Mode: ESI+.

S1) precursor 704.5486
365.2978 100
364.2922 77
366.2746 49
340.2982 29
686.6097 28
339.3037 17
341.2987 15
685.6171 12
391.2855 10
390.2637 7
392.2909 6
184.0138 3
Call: Ion formula probably C39H77NO7P+. The selected precursor is its M+2 isotope peak. Eluted at 3460 s.

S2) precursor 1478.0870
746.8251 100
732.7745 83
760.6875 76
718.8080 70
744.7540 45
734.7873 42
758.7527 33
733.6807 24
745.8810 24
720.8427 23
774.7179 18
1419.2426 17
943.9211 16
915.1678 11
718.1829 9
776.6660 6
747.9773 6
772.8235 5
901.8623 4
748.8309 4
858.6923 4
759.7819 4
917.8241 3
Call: Ion formula probably C82H156N2NaO14P2+. Another ion of the same compound would help confirm this. Some main peaks are unassigned, so the spectrum may be mixed. Eluted at 3463 s.

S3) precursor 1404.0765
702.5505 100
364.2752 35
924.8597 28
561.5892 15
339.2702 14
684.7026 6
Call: Ion formula probably C78H153N2O14P2+. Another ion of the same compound would help confirm this. Some main peaks are unassigned, so the spectrum may be mixed. Eluted at 3466 s.

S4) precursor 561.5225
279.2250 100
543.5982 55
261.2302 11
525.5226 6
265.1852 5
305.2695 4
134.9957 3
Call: Ion formula probably C37H69O3+. This scan alone may not settle the call. Some main peaks are unassigned, so the spectrum may be mixed. Eluted at 3468 s.

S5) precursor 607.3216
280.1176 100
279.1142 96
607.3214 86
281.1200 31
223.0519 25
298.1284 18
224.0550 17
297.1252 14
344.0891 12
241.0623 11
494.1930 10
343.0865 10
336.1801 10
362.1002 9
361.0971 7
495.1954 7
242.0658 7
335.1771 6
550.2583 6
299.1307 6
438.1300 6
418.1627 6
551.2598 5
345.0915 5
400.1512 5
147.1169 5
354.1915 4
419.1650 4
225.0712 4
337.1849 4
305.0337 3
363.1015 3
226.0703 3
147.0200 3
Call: Ion formula probably C33H51O6P2+. The selected precursor is its M+2 isotope peak. Eluted at 3472 s.

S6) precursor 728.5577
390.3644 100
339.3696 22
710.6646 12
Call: Ion formula probably C41H79NO7P+. This scan alone may not settle the call. Eluted at 3473 s.

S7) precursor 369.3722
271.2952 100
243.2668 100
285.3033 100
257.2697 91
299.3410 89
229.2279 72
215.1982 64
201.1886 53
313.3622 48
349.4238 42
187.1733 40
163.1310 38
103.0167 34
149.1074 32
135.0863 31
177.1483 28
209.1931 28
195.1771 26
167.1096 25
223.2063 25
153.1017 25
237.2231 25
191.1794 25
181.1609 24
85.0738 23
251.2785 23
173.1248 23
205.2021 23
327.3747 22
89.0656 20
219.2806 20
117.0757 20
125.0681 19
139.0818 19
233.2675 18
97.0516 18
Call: Ion formula probably C24H49O2+. Some main peaks are unassigned, so the spectrum may be mixed. Eluted at 3477 s.

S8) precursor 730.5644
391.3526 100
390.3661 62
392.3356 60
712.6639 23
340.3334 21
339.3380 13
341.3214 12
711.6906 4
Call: Ion formula probably C41H79NO7P+. The selected precursor is its M+2 isotope peak. Eluted at 3482 s.

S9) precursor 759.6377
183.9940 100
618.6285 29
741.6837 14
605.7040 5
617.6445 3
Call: Ion formula probably C43H88N2O6P+. This scan alone may not settle the call. Eluted at 3483 s.

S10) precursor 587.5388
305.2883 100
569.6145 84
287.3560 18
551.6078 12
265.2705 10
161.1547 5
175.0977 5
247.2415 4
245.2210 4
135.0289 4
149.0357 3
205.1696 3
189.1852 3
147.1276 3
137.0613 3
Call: Ion formula probably C39H71O3+. This scan alone may not settle the call. Some main peaks are unassigned, so the spectrum may be mixed. Eluted at 3486 s.

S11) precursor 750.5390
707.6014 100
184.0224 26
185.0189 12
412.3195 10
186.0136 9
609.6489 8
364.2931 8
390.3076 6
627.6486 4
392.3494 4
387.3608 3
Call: Ion formula C41H78NNaO7P+; adduct and structure open. This scan alone may not settle the call. Some main peaks are unassigned, so the spectrum may be mixed. Eluted at 3487 s.

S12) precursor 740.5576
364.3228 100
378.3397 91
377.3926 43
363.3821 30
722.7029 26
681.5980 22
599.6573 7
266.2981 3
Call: Ion formula C42H79NO7P+; adduct and structure open. This scan alone may not settle the call. Eluted at 3488 s.

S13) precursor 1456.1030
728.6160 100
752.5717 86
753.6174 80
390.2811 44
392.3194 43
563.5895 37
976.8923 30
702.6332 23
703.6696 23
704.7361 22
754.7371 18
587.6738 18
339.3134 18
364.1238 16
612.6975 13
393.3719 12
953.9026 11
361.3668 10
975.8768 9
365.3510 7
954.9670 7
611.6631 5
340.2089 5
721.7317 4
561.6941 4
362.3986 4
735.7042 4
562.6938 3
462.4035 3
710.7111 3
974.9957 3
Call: Ion formula probably C82H157N2O14P2+. Another ion of the same compound would help confirm this. Some main peaks are unassigned, so the spectrum may be mixed. Eluted at 3489 s.

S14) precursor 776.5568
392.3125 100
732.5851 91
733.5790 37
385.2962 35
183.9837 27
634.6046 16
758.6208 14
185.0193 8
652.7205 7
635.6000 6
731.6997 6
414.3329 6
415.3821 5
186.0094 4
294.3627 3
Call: Ion formula probably C45H79NO7P+. This scan alone may not settle the call. Eluted at 3492 s.

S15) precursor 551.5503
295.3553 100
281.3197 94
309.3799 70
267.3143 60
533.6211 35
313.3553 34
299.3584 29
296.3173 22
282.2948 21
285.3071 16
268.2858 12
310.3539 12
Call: Ion formula C35H71N2O2+; adduct and structure open. This scan alone may not settle the call. Some main peaks are unassigned, so the spectrum may be mixed. Eluted at 3502 s.

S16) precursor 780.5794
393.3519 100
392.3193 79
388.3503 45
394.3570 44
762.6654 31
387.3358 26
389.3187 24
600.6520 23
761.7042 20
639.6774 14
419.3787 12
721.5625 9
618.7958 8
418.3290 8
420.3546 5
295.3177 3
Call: Ion formula probably C45H81NO7P+. Class: Glycerophospholipids. The selected precursor is its M+2 isotope peak. Confidence 0.87. Eluted at 3505 s.

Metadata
Organism: Homo sapiens
MS platform: LTQ Orbitrap Velos
Run details: treatment: icMERS-CoV infection; time: 3 hours; material: Calu-3 2B4 cells; method: lipidomics, positive mode
Dataset: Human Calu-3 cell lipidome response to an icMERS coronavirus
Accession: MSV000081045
